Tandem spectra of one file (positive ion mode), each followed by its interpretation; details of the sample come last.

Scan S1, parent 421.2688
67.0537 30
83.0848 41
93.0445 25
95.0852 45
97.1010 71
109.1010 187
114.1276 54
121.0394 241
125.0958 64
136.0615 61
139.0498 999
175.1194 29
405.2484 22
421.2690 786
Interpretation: Low-mass fragments fit 139.0498 C6H7N2O2+, 114.1276 C7H16N+, 109.1010 C8H13+, 97.1010 C7H13+. Formula candidates: C23H37N2O5+ 0.37. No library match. RT = 9.6 min

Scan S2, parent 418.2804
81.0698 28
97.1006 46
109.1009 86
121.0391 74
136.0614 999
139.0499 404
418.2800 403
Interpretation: Low-mass fragments fit 139.0499 C6H7N2O2+, 109.1009 C8H13+. Formula candidates: C22H36N5O3+ 0.08. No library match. RT = 9.6 min

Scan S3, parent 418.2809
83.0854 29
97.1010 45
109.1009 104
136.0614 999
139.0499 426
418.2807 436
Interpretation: Low-mass fragments fit 139.0499 C6H7N2O2+, 109.1009 C8H13+. Formula candidates: C22H36N5O3+ 0.12. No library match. RT = 9.6 min

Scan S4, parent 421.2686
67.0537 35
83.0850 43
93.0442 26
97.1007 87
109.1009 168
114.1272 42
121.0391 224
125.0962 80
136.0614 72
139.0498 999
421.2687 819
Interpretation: Low-mass fragments fit 139.0498 C6H7N2O2+, 109.1009 C8H13+, 97.1007 C7H13+. Formula candidates: C23H37N2O5+ 0.47. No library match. RT = 9.6 min

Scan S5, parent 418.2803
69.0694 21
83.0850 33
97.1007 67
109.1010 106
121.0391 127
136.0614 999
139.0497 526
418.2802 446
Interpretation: Low-mass fragments fit 139.0497 C6H7N2O2+, 109.1010 C8H13+, 97.1007 C7H13+. No confident formula. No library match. RT = 9.7 min

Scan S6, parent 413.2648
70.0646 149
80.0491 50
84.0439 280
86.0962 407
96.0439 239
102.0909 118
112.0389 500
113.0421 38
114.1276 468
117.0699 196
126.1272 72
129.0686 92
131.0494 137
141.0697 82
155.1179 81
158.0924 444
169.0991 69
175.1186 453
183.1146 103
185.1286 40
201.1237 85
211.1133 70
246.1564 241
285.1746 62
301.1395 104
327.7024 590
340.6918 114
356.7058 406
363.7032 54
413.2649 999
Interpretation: Low-mass fragments fit 141.0697 C11H9+, 126.1272 C8H16N+, 117.0699 C9H9+, 114.1276 C7H16N+, 112.0389 C5H6NO2+, 86.0962 C5H12N+, 84.0439 C4H6NO+, 80.0491 C5H6N+, 70.0646 C4H8N+. No confident formula. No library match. RT = 9.8 min

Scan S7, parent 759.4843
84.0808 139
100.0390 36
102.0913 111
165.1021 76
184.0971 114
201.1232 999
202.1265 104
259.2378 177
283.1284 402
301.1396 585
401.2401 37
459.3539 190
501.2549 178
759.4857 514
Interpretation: Tentative composition C36H67N6O11+. RT = 9.4 min.
Annotated peaks: m/z 759.4857 precursor; m/z 501.2549 C22H37N4O9+; m/z 459.3539 C23H47N4O5+; m/z 259.2378 C14H31N2O2+; m/z 201.1232 C9H17N2O3+; m/z 184.0971 C9H14NO3+; m/z 165.1021 C9H13N2O+; m/z 102.0913 C5H12NO+; m/z 84.0808 C5H10N+

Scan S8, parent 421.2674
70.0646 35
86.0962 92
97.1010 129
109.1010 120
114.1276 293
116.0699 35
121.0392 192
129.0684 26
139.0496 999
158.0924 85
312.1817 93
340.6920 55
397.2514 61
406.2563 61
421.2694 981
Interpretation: Low-mass fragments fit 139.0496 C6H7N2O2+, 114.1276 C7H16N+, 109.1010 C8H13+, 97.1010 C7H13+, 86.0962 C5H12N+. Formula candidates: C23H37N2O5+ 0.09. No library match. RT = 9.4 min

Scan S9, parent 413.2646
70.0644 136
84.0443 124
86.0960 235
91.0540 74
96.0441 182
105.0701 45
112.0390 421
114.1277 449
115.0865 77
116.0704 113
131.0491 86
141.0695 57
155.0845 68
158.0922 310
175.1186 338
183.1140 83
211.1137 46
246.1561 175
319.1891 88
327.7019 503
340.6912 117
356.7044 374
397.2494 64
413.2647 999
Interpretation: Low-mass fragments fit 141.0695 C11H9+, 116.0704 C5H10NO2+, 115.0865 C5H11N2O+, 114.1277 C7H16N+, 112.0390 C5H6NO2+, 105.0701 C8H9+, 91.0540 C7H7+, 86.0960 C5H12N+, 84.0443 C4H6NO+, 70.0644 C4H8N+. No confident formula. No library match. RT = 9.5 min

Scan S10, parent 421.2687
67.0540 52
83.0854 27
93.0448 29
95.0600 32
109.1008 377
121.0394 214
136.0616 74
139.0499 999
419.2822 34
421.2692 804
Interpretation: Low-mass fragments fit 139.0499 C6H7N2O2+, 109.1008 C8H13+, 67.0540 C5H7+. Formula candidates: C23H37N2O5+ 0.43. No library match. RT = 9.9 min

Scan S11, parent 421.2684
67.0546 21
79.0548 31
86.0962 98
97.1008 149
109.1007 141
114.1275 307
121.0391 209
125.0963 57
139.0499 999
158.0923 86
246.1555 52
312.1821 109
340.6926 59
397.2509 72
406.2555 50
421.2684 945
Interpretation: Low-mass fragments fit 139.0499 C6H7N2O2+, 125.0963 C8H13O+, 114.1275 C7H16N+, 109.1007 C8H13+, 97.1008 C7H13+, 86.0962 C5H12N+. No confident formula. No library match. RT = 9.4 min

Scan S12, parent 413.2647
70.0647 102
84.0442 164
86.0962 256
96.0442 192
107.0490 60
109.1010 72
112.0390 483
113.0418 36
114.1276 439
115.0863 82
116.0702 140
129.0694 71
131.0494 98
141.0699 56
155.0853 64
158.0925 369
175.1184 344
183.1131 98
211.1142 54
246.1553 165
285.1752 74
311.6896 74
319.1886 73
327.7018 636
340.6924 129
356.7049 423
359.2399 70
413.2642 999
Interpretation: Low-mass fragments fit 155.0853 C12H11+, 141.0699 C11H9+, 129.0694 C10H9+, 116.0702 C5H10NO2+, 115.0863 C5H11N2O+, 114.1276 C7H16N+, 112.0390 C5H6NO2+, 109.1010 C8H13+, 86.0962 C5H12N+, 84.0442 C4H6NO+, 70.0647 C4H8N+. No confident formula. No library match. RT = 9.6 min

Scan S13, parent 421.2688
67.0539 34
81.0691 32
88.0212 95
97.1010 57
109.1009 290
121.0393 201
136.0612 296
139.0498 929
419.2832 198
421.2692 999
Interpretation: Low-mass fragments fit 139.0498 C6H7N2O2+, 109.1009 C8H13+, 97.1010 C7H13+. Formula candidates: C23H37N2O5+ 0.28. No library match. RT = 9.8 min

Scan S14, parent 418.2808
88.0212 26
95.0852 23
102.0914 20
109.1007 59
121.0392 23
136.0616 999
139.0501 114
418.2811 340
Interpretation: Low-mass fragments fit 139.0501 C6H7N2O2+, 109.1007 C8H13+. Formula candidates: C22H36N5O3+ 0.16. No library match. RT = 9.9 min

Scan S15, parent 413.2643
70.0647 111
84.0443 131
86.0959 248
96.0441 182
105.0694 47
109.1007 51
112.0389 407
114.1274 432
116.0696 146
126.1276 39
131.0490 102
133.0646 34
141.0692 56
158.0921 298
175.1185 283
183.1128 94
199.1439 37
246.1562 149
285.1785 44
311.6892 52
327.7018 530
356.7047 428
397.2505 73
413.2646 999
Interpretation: Low-mass fragments fit 141.0692 C11H9+, 126.1276 C8H16N+, 116.0696 C5H10NO2+, 114.1274 C7H16N+, 112.0389 C5H6NO2+, 109.1007 C8H13+, 105.0694 C8H9+, 86.0959 C5H12N+, 84.0443 C4H6NO+, 70.0647 C4H8N+. No confident formula. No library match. RT = 9.6 min

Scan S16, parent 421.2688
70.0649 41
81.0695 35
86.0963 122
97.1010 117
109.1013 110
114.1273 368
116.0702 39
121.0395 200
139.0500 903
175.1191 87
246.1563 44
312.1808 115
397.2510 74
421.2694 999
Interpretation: Low-mass fragments fit 139.0500 C6H7N2O2+, 114.1273 C7H16N+, 109.1013 C8H13+, 97.1010 C7H13+, 86.0963 C5H12N+. Formula candidates: C23H37N2O5+ 0.29. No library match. RT = 9.4 min

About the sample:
Sample origin: Pleionea
Mass spectrometer: impact II
Preparation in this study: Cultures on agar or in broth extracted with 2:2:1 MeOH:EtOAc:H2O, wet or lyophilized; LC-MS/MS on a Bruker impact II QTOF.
Extract: Lyophilized
Medium: agar
Strain: Cn-H1-48
Study: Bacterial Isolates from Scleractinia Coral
